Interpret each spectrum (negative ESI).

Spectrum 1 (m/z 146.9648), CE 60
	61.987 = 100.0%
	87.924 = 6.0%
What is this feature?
Reads as inorganic or metal-containing ion. (p = 0.65). It comes off at 543 s.

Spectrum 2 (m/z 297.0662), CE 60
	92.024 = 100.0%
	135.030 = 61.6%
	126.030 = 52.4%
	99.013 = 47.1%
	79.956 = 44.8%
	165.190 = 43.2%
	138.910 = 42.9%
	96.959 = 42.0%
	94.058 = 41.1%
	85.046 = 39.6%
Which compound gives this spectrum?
Tentative composition C11H13N4O4S-. It comes off at 175 s.

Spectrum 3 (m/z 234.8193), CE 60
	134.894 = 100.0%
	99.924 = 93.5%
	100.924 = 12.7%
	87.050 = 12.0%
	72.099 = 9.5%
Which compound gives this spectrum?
Reads as inorganic or metal-containing ion. (p = 0.80). It comes off at 541 s.

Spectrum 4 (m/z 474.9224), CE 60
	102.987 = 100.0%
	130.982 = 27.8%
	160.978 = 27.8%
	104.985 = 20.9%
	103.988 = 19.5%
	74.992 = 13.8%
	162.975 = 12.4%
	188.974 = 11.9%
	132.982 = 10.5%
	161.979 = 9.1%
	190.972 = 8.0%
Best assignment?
Reads as inorganic or metal-containing ion. (p = 0.65). It comes off at 62 s.

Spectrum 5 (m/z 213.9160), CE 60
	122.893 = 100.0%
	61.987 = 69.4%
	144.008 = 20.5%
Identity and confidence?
Reads as inorganic or metal-containing ion. (p = 0.80). It comes off at 378 s.

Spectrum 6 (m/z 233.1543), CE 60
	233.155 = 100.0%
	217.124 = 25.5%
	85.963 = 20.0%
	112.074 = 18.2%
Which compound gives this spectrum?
Tentative composition C15H21O2-. It comes off at 472 s.

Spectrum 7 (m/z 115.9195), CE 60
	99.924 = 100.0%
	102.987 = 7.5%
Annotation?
Reads as inorganic or metal-containing ion. (p = 0.65). It comes off at 66 s.

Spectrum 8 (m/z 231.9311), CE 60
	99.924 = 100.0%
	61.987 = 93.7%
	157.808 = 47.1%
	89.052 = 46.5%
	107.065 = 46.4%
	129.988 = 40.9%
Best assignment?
Reads as inorganic or metal-containing ion. (p = 0.65). It comes off at 433 s.

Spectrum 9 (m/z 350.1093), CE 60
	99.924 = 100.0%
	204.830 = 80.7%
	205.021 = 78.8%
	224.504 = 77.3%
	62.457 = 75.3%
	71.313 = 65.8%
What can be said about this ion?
Tentative composition C13H20NO10-. Much of the strong signal is not assigned to this ion. It comes off at 120 s.

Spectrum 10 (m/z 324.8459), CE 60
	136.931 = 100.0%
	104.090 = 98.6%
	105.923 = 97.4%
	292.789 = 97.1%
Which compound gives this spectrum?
Reads as inorganic or metal-containing ion. (p = 0.65). It comes off at 448 s.

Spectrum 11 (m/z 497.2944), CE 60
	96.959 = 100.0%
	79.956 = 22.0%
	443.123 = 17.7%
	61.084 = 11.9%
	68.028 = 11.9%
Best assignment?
Ion formula C27H45O6S-; adduct and structure open. A better scan would help confirm this. It comes off at 635 s.

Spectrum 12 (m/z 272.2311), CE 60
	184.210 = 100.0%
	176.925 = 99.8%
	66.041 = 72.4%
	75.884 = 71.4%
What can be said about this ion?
Tentative composition C16H31O3-. The selected precursor is its M+1 isotope peak. It comes off at 592 s.

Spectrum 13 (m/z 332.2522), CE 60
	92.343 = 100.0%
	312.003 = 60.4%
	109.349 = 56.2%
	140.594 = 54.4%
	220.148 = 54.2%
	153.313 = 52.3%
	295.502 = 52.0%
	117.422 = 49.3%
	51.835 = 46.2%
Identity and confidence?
Tentative composition C18H35O5-. The selected precursor is its M+1 isotope peak. It comes off at 267 s.

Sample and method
Instrument: Thermo Q Exactive Orbitrap
Run type: pooled QC
Run details: material: Feces; duration: 2 weeks; chromatography: Reversed phase; ACQUITY UPLC HSS T3 (100 x 2.1mm, 1.8um)
Data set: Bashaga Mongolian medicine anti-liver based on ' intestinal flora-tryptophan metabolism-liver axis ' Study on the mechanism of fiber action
